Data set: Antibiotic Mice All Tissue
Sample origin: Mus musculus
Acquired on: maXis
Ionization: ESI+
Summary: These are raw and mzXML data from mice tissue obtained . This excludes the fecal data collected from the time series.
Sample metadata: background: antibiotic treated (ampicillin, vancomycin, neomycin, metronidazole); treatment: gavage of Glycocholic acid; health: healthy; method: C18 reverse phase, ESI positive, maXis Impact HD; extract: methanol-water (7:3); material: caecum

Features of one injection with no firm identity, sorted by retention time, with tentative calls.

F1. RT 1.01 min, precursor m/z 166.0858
[77.0374, 10.1]
[91.0545, 26.1] = C7H7+
[92.0584, 6.0]
[102.0466, 7.7]
[103.0547, 100.0] = C8H7+
[104.0564, 10.6]
[118.0656, 7.0] = C8H8N+
[119.0725, 4.7]
[120.0825, 20.5]
[121.0844, 4.9]
Call: Ion formula probably C9H12NO2+. This spectrum alone may not be enough to confirm it.

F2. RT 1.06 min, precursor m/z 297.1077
[84.0792, 9.5]
[103.0557, 10.0]
[110.0712, 9.1]
[119.0556, 9.2]
[120.0788, 13.5]
[123.0447, 9.7] = C7H7O2+
[128.0437, 8.9]
[130.0617, 8.7]
[132.0422, 8.0]
[135.0299, 13.3]
[136.0754, 32.0] = C8H10NO+
[144.0828, 8.4]
[149.0460, 30.9]
[153.0416, 13.4] = C7H7NO3+•
[156.0770, 8.0]
[162.0930, 9.1]
[166.0729, 100.0] = C8H10N2O2+•
[167.0562, 16.2]
Call: Ion formula probably C13H17N2O6+. This spectrum alone may not be enough to confirm it.
Chance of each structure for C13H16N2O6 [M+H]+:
  NC(CC(=O)NC(Cc1ccc(O)cc1)C(=O)O)C(=O)O (0.28)
  Aspartyltyrosine, NC(CC(=O)O)C(=O)NC(Cc1ccc(O)cc1)C(=O)O (0.09)
  not listed (0.63)

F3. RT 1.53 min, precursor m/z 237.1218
[85.0331, 6.0]
[86.0385, 6.2]
[91.0523, 8.3]
[103.0528, 28.6]
[110.0697, 9.0]
[116.0757, 6.1]
[120.0815, 100.0] = C8H10N+
[121.0797, 5.9]
[122.9723, 5.8]
[128.9542, 6.1]
[129.1035, 10.4]
[130.1011, 7.0]
[137.1171, 6.2]
[148.9879, 5.9]
[153.0668, 6.8] = C7H9N2O2+
[158.9885, 6.5]
[219.1167, 6.3]
[227.1083, 7.5]
Call: Ion C12H17N2O3+, likely [M+H]+ of C12H16N2O3; structure open. A better scan would help confirm this.

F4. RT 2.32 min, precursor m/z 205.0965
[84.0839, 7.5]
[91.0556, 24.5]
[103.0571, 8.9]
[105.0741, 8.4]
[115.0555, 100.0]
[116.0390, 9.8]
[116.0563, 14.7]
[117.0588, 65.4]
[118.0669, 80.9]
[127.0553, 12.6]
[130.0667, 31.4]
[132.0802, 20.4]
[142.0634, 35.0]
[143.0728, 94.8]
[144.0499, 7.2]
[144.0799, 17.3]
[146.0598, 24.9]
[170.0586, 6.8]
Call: The ion is C11H13N2O2+. A better scan would help confirm this.

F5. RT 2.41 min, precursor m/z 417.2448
[86.0960, 74.9] = C5H12N+
[102.0572, 11.6]
[116.0751, 15.5]
[130.0969, 15.6] = C5H12N3O+
[138.0527, 11.7]
[147.1174, 17.6] = C11H15+
[155.0838, 16.9]
[156.1124, 20.5] = C7H14N3O+
[157.1073, 11.9]
[158.0926, 45.2] = C6H12N3O2+
[173.1253, 37.9]
[175.1187, 100.0] = C6H15N4O2+
[183.1087, 12.0] = C4H15N4O4+
[187.1077, 11.4] = C8H15N2O3+
[197.1311, 15.8]
[215.1393, 15.7] = C10H19N2O3+
[271.1749, 64.8] = C12H23N4O3+
[417.2431, 94.3] = C17H33N6O6+ (precursor)
Call: Ion C17H33N6O6+, likely [M+H]+ of C17H32N6O6; structure open. Class: Polypeptides.

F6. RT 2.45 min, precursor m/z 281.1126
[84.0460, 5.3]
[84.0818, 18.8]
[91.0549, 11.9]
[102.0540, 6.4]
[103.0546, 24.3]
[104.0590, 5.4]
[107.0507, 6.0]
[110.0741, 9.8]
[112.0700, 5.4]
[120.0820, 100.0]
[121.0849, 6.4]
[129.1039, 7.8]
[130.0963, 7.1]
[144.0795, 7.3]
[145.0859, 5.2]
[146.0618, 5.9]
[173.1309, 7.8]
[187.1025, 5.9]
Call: Ion formula probably C13H17N2O5+.

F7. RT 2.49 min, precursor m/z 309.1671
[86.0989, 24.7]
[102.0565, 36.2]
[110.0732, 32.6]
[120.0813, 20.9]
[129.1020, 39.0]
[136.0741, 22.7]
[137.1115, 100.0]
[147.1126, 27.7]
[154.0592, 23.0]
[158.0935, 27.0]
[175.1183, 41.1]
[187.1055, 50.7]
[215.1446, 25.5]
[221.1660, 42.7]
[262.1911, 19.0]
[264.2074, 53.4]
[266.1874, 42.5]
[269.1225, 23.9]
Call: Fragments with one fitting formula: 147.1126 C6H15N2O2+. No confident formula. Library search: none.

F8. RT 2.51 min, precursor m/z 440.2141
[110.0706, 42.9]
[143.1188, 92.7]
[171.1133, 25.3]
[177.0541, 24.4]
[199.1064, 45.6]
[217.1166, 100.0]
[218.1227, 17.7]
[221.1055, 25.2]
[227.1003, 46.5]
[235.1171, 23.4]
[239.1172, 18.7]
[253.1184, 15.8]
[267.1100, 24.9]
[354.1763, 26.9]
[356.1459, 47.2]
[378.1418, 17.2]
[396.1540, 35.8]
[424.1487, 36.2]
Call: Fragments with one fitting formula: 143.1188 C7H15N2O+, 110.0706 C5H8N3+. Often a marker: 110.0706 (histidine immonium); isomers are possible. No confident formula. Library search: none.

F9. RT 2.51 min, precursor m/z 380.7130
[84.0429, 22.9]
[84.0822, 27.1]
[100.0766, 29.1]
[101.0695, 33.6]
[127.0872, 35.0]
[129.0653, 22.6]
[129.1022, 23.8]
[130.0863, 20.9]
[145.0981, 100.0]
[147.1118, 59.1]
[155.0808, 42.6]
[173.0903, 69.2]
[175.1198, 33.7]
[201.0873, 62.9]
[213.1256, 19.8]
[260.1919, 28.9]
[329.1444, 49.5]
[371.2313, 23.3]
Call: Fragments with one fitting formula: 129.0653 C5H9N2O2+, 127.0872 C6H11N2O+, 100.0766 C5H10NO+. No confident formula. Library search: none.

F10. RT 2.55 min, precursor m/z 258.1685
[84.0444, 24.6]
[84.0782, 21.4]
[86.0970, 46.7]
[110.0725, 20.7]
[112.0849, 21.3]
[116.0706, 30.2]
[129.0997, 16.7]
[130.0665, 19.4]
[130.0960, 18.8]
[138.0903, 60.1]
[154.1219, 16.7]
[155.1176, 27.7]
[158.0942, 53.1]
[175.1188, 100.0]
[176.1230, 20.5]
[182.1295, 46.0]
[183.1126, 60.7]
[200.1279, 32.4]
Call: Ion formula probably C13H24NO4+. This spectrum alone may not be enough to confirm it.

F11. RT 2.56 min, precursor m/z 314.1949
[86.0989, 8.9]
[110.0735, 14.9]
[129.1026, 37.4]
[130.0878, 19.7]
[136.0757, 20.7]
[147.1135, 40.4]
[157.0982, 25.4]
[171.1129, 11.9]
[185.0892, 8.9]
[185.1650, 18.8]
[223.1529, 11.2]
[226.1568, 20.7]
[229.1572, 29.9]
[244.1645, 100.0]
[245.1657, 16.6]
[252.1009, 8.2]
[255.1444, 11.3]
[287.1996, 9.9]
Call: Fragments with one fitting formula: 136.0757 C8H10NO+, 129.1026 C6H13N2O+. Often a marker: 136.0757 (tyrosine immonium); isomers are possible. No confident formula. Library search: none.

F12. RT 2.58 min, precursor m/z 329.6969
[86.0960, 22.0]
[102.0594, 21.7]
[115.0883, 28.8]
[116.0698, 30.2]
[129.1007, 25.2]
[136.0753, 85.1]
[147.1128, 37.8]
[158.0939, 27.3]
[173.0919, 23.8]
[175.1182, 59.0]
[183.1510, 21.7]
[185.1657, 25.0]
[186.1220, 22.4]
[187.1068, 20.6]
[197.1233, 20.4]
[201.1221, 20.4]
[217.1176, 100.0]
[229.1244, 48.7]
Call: Fragments with one fitting formula: 116.0698 C5H10NO2+, 86.0960 C5H12N+. Often a marker: 86.0960 (leucine or isoleucine immonium); isomers are possible. No confident formula. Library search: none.

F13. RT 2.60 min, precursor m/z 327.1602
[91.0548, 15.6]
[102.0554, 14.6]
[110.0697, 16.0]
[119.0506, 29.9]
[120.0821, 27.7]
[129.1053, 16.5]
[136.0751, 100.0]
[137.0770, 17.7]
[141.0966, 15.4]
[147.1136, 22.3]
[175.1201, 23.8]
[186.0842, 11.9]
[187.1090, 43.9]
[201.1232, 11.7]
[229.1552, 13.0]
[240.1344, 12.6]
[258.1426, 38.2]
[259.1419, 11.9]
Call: Fragments with one fitting formula: 102.0554 C4H8NO2+, 91.0548 C7H7+. Often a marker: 91.0548 (benzyl or tropylium); isomers are possible. No confident formula. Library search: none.

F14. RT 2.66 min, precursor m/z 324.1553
[83.0600, 5.1] = C4H7N2+
[84.0483, 6.7]
[84.0824, 8.7]
[103.0565, 5.5]
[110.0712, 17.5] = C5H8N3+
[115.0543, 4.3] = C9H7+
[120.0812, 100.0] = C8H10N+
[121.0838, 7.9]
[144.0778, 9.2]
[166.0846, 17.7]
[172.0749, 4.6] = C11H10NO+
[207.1118, 5.5] = C11H15N2O2+
Call: Ion C15H22N3O5+, likely [M+H]+ of C15H21N3O5; structure open.
Chance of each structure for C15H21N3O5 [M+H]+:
  Ala-Ser-Phe, CC(N)C(=O)NC(CO)C(=O)NC(Cc1ccccc1)C(=O)O (0.30)
  Ser-Ala-Phe, CC(NC(=O)C(N)CO)C(=O)NC(Cc1ccccc1)C(=O)O (0.05)
  not listed (0.65)

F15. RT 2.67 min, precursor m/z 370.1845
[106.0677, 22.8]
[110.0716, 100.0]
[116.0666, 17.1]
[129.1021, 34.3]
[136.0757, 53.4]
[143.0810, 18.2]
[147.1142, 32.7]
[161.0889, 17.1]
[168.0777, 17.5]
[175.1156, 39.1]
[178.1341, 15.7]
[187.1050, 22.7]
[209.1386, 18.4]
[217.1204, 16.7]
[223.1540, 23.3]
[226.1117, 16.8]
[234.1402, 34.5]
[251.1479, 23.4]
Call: Fragments with one fitting formula: 143.0810 C6H11N2O2+, 136.0757 C8H10NO+. Often a marker: 136.0757 (tyrosine immonium); isomers are possible. No confident formula. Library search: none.

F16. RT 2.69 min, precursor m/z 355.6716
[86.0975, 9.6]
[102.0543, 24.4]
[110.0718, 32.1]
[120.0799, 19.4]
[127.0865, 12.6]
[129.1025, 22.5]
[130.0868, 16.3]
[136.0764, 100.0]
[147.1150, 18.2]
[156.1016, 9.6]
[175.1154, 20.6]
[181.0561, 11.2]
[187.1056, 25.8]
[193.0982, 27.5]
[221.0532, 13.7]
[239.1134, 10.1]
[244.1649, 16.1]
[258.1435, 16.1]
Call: Fragments with one fitting formula: 136.0764 C8H10NO+, 130.0868 C6H12NO2+, 129.1025 C6H13N2O+, 120.0799 C8H10N+, 102.0543 C4H8NO2+. Often a marker: 136.0764 (tyrosine immonium), 120.0799 (phenylalanine immonium); isomers are possible. No confident formula. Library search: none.

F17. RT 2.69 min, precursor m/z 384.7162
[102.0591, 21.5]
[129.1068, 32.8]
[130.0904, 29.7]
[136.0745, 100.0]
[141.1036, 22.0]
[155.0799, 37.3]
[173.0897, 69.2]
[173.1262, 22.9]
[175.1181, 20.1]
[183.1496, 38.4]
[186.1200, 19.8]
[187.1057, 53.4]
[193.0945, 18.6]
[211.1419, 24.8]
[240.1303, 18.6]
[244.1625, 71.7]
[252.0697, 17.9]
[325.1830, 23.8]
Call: No confident formula. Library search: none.

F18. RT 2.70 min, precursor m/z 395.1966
[84.0478, 8.3]
[102.0559, 7.7] = C4H8NO2+
[110.0721, 11.5]
[116.0722, 7.9]
[120.0806, 100.0] = C8H10N+
[121.0832, 9.8]
[136.0739, 12.7]
[141.0654, 7.3] = C6H9N2O2+
[150.0892, 9.5]
[163.1239, 7.6] = C10H15N2+
[166.0892, 12.7]
[175.1136, 7.9]
[180.1031, 12.0]
[185.0565, 10.5] = C7H9N2O4+
[199.0867, 9.1] = C12H11N2O+
[213.1165, 15.6]
[216.1239, 8.1] = C10H18NO4+
[309.1779, 7.3]
Call: Ion C23H27N2O4+, likely [M+H]+ of C23H26N2O4; structure open.

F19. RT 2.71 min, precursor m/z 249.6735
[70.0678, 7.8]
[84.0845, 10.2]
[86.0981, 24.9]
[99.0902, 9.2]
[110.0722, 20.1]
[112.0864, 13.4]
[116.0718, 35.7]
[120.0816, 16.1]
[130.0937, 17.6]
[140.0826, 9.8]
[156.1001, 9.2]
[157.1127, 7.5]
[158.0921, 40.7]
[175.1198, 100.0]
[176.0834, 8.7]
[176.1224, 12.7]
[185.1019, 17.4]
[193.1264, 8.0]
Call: No confident formula. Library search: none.

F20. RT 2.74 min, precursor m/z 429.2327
[86.0974, 10.7] = C5H12N+
[102.0547, 11.3] = C4H8NO2+
[110.0723, 15.9]
[120.0804, 24.4] = C8H10N+
[136.0753, 10.9] = C8H10NO+
[165.0673, 8.9]
[167.0804, 9.5]
[173.0914, 8.8] = C7H13N2O3+
[185.0871, 20.5]
[187.1048, 13.9]
[187.1434, 10.9] = C9H19N2O2+
[197.1335, 13.9] = C15H17+
[198.0910, 9.6] = C13H12NO+
[215.1375, 100.0]
[226.1163, 11.1]
[230.1205, 10.7]
[264.1215, 18.2]
[298.1681, 8.4]
Call: Ion C19H33N4O7+, likely [M+H]+ of C19H32N4O7; structure open. Class: Polypeptides. A better scan would help confirm this.
Chance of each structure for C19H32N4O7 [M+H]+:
  CC(C)C(N)C(=O)NC(CC(=O)O)C(=O)N1CCCC1C(=O)NC(C(=O)O)C(C)C (in silico) (0.11)
  not listed (0.89)

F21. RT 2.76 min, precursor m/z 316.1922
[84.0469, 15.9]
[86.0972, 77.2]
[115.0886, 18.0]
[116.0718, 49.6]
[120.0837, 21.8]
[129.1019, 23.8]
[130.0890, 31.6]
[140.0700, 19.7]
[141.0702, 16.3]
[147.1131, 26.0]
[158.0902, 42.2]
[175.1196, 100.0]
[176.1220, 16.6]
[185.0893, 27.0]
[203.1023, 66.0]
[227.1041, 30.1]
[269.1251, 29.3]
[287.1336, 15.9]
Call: Fragments with one fitting formula: 141.0702 C11H9+, 86.0972 C5H12N+. Often a marker: 86.0972 (leucine or isoleucine immonium); isomers are possible. No confident formula. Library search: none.

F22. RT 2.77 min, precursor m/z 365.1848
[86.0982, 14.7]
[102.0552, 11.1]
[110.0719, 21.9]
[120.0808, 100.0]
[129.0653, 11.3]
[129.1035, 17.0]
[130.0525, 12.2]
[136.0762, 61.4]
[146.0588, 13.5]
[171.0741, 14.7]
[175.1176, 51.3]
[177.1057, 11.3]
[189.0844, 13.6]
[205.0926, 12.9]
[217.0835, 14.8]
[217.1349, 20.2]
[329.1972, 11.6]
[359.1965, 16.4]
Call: Ion formula probably C22H25N2O3+.

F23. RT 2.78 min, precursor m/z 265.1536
[103.0545, 49.3] = C8H7+
[104.0617, 8.4]
[120.0813, 100.0] = C8H10N+
[121.0848, 12.6]
[130.0645, 6.6] = C9H8N+
Call: [M+H]+ of C14H20N2O3; a weak lead is Phenylalanylvaline, CC(C)C(NC(=O)C(N)Cc1ccccc1)C(=O)O or something close to it. Class: Carboxylic acids and derivatives.
Chance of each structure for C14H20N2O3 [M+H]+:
  Phenylalanylvaline, CC(C)C(NC(=O)C(N)Cc1ccccc1)C(=O)O (0.64)
  not listed (0.36)

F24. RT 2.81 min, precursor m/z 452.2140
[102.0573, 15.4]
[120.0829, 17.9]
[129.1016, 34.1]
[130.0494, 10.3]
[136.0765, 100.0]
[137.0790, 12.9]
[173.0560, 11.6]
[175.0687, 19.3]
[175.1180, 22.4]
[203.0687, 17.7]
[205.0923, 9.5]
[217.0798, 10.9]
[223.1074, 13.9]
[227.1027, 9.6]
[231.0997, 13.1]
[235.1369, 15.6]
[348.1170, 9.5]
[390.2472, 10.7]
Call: Fragments with one fitting formula: 136.0765 C8H10NO+, 130.0494 C5H8NO3+. Often a marker: 136.0765 (tyrosine immonium); isomers are possible. No confident formula. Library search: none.

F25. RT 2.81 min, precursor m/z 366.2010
[84.0840, 10.8]
[86.0968, 11.6] = C5H12N+
[110.0700, 13.9]
[119.0498, 9.5] = C8H7O+
[120.0811, 25.9] = C8H10N+
[129.1041, 14.3]
[130.0627, 9.1]
[130.0862, 10.1] = C6H12NO2+
[136.0759, 100.0] = C8H10NO+
[137.0808, 14.0]
[147.1185, 9.1]
[173.1297, 9.0]
[175.1225, 14.0] = C11H15N2+
[199.0670, 9.1]
[209.1361, 10.2]
[213.0867, 10.7] = C9H13N2O4+
[245.1667, 9.3]
[249.1579, 30.1]
Call: [M+H]+ of C18H27N3O5; a weak lead is Tyr-Leu-Ala, CC(C)CC(NC(=O)C(N)Cc1ccc(O)cc1)C(=O)NC(C)C(=O)O or something close to it.
Chance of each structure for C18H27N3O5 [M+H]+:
  Tyr-Leu-Ala, CC(C)CC(NC(=O)C(N)Cc1ccc(O)cc1)C(=O)NC(C)C(=O)O (0.23)
  Tyr-Ile-Ala, CCC(C)C(NC(=O)C(N)Cc1ccc(O)cc1)C(=O)NC(C)C(=O)O (0.13)
  Tyr-Ala-Leu, CC(C)CC(NC(=O)C(C)NC(=O)C(N)Cc1ccc(O)cc1)C(=O)O (0.12)
  Ile-Tyr-Ala, CCC(C)C(N)C(=O)NC(Cc1ccc(O)cc1)C(=O)NC(C)C(=O)O (0.06)
  Leu-Tyr-Ala, CC(C)CC(N)C(=O)NC(Cc1ccc(O)cc1)C(=O)NC(C)C(=O)O (0.05)
  not listed (0.41)
